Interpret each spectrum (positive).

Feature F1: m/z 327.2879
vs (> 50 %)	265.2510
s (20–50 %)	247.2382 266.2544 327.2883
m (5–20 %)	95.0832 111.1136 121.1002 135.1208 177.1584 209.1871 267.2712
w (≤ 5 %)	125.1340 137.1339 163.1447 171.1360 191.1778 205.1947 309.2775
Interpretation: Ion C20H39O3+, likely [M+H]+ of C20H38O3; structure open. Observed at 7.8 min.
Peaks:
m/z 121.1002 C9H13+
m/z 265.2510 C18H33O+ (loss of C2H6O2)
m/z 309.2775 C20H37O2+ (loss of H2O)
m/z 327.2883 C20H39O3+ precursor

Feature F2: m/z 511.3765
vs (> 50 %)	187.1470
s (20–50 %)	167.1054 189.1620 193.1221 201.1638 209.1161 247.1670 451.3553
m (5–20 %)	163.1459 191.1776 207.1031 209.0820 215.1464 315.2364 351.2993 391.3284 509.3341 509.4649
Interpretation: Mass differences fit C2H4O2 to 451.3553. Observed at 7.8 min.

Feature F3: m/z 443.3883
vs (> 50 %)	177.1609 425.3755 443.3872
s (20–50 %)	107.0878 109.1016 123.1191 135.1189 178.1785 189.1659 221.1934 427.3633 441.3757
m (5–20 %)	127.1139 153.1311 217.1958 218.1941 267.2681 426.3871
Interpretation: Ion formula C30H51O2+; adduct and structure open. Much of the strong signal is not assigned to this ion. Observed at 7.8 min.

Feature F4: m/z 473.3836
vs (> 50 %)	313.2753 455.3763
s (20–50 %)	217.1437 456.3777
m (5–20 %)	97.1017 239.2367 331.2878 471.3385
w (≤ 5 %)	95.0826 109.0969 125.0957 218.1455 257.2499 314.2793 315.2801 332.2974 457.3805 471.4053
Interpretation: Ion formula C27H53O6+; adduct and structure open. This scan alone may not settle the call. Observed at 7.9 min.

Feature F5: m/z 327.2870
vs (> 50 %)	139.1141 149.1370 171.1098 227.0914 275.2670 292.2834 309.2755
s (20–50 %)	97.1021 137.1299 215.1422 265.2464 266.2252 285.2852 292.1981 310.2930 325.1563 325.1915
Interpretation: Ion formula C20H39O3+; adduct and structure open. This scan alone may not settle the call. Much of the strong signal is not assigned to this ion. Observed at 7.9 min.

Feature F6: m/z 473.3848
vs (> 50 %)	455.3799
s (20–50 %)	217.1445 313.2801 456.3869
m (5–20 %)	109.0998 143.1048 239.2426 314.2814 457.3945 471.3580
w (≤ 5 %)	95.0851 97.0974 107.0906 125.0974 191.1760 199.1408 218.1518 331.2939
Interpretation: Ion formula C27H53O6+; adduct and structure open. This scan alone may not settle the call. Observed at 7.9 min.

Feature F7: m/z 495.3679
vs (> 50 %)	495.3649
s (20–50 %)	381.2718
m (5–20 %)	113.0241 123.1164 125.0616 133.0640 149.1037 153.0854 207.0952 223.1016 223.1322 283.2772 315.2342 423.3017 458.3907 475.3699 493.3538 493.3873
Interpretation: Ion formula probably C27H52NaO6+. Another ion of the same compound would help confirm this. Observed at 7.9 min.

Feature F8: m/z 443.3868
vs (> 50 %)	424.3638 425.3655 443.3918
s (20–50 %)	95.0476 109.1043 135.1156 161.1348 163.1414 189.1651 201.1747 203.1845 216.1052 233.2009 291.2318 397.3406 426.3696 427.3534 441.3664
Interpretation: Ion formula probably C30H51O2+. Much of the strong signal is not assigned to this ion. Observed at 7.9 min.

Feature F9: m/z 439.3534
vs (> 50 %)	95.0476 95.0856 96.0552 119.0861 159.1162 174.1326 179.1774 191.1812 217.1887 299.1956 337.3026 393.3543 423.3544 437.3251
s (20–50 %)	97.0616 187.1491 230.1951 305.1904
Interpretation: Ion formula probably C30H47O2+. This scan alone may not settle the call. Much of the strong signal is not assigned to this ion. Observed at 7.9 min.

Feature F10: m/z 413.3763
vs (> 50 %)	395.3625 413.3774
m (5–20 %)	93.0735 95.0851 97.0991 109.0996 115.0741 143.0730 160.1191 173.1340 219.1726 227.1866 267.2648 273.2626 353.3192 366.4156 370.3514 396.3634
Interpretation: Ion formula C29H49O+; adduct and structure open. This scan alone may not settle the call. Observed at 7.9 min.

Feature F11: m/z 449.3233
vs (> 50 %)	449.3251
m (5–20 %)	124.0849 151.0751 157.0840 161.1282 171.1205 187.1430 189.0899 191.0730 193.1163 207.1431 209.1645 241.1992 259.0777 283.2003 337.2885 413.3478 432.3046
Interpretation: Ion formula probably C27H45O5+. This scan alone may not settle the call. Observed at 7.9 min.

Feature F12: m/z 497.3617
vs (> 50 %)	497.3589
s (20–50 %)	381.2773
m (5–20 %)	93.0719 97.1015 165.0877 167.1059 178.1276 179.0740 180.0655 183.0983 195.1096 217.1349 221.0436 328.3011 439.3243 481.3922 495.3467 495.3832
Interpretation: Ion formula C30H50NaO4+; adduct and structure open. This scan alone may not settle the call. Observed at 7.9 min.

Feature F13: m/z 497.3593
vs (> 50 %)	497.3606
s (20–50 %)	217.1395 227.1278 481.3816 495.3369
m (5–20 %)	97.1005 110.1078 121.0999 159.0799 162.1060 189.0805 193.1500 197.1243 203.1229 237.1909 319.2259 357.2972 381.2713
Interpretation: Ion formula C30H50NaO4+; adduct and structure open. This scan alone may not settle the call. Much of the strong signal is not assigned to this ion. Observed at 8.0 min.

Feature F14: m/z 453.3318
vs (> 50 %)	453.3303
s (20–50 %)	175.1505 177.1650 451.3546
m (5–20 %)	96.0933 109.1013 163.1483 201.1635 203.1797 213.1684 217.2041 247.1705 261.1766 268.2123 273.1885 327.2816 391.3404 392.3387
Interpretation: Low-mass fragments fit 163.1483 C12H19+, 109.1013 C8H13+. Observed at 8.0 min.

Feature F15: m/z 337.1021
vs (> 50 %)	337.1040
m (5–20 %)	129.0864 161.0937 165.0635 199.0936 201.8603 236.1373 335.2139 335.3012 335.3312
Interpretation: Ion formula probably C18H18NaO5+. This scan alone may not settle the call. Observed at 8.0 min.

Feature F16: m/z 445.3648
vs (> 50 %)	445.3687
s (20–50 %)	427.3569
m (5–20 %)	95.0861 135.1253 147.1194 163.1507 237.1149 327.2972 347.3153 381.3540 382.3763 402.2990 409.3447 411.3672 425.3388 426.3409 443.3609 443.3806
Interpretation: Ion formula probably C29H49O3+. Observed at 8.0 min.

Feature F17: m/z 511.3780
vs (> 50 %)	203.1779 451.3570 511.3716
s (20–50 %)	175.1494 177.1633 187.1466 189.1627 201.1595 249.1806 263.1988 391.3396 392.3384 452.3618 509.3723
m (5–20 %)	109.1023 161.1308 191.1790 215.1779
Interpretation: Mass differences fit C2H4O2 to 451.3570. Low-mass fragments fit 109.1023 C8H13+. Observed at 8.0 min.

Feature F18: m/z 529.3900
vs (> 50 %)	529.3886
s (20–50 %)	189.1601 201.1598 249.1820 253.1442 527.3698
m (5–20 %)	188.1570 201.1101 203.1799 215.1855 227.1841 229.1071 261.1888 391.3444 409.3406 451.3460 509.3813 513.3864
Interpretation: Ion formula C33H53O5+; adduct and structure open. This scan alone may not settle the call. Observed at 8.1 min.

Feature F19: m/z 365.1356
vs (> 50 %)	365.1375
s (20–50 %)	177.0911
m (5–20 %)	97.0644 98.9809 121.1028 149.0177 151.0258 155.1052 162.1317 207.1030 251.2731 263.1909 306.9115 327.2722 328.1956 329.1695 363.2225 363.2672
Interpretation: Ion formula probably C20H22NaO5+. This scan alone may not settle the call. Observed at 8.1 min.

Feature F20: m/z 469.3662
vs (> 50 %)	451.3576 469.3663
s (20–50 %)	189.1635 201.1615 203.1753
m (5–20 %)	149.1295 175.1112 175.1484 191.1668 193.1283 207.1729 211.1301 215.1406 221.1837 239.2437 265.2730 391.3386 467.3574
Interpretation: Ion formula C31H49O3+; adduct and structure open. Observed at 8.1 min.

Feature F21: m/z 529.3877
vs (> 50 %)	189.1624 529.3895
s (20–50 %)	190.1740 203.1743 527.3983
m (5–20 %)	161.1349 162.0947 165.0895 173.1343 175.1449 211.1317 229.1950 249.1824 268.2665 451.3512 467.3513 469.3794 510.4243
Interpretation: Ion formula probably C33H53O5+. Observed at 8.1 min.

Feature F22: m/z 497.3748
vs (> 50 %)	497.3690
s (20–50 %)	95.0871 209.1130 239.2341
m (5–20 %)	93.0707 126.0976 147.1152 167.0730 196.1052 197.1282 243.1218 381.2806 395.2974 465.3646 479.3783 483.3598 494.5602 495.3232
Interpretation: Low-mass fragments fit 93.0707 C7H9+. Observed at 8.1 min.

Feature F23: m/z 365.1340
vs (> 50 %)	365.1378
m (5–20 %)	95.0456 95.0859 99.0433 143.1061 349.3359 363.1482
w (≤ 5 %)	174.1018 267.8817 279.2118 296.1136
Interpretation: Ion formula probably C20H22NaO5+. This scan alone may not settle the call. Observed at 8.1 min.
Possible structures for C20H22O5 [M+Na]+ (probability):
Di(propylene glycol) dibenzoate, CC(COCC(C)OC(=O)c1ccccc1)OC(=O)c1ccccc1: 0.15
2-(2-benzoyloxypropoxy)propyl benzoate, CC(COC(=O)c1ccccc1)OCC(C)OC(=O)c1ccccc1: 0.03
other: 0.82
Peaks:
m/z 95.0456 C4H8NaO+
m/z 95.0859 C7H11+
m/z 99.0433 C5H7O2+
m/z 143.1061 C8H15O2+
m/z 365.1378 C20H22NaO5+ precursor

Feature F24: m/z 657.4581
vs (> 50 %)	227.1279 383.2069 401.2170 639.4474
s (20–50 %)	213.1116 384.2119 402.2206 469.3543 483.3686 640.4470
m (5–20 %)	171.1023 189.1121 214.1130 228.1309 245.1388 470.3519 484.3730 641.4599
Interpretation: Ion formula probably C36H65O10+. Observed at 8.1 min.
Peaks:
m/z 171.1023 C9H15O3+
m/z 189.1121 C9H17O4+
m/z 213.1116 C11H17O4+
m/z 227.1279 C12H19O4+
m/z 245.1388 C12H21O5+
m/z 383.2069 C20H31O7+
m/z 401.2170 C20H33O8+
m/z 469.3543 C27H49O6+
m/z 483.3686 C28H51O6+
m/z 639.4474 C36H63O9+ (loss of H2O)

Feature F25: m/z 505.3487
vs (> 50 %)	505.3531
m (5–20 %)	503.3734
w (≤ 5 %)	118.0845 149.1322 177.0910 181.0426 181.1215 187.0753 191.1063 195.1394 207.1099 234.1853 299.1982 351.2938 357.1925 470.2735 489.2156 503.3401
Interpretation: Ion formula probably C30H49O6+. This scan alone may not settle the call. Observed at 8.1 min.

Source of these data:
MS platform: maXis
Run type: blank
Data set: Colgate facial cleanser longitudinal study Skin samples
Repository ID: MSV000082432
